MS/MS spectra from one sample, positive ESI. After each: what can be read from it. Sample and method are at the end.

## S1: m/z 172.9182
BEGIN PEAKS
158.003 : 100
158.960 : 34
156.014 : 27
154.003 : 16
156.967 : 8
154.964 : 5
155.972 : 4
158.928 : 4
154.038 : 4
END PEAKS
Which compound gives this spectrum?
Likely inorganic or metal-containing ion. Retention 25 s.

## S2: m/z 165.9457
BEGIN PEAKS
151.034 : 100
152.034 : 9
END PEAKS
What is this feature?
Likely inorganic or metal-containing ion. This scan alone may not settle the call. Retention 25 s.

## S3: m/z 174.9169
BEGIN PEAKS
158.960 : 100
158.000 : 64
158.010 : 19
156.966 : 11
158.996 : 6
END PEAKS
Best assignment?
Likely inorganic or metal-containing ion. This scan alone may not settle the call. Retention 25 s.

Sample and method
Species: Zostera marina
This injection: extract: surface-free whole leaf, methanol ASE; method: UPLC-QTOF DDA MS/MS, 1 uL injection; material: leaf
Data set: Zostera 171106 CDWpeak 150-1200mz
Accession: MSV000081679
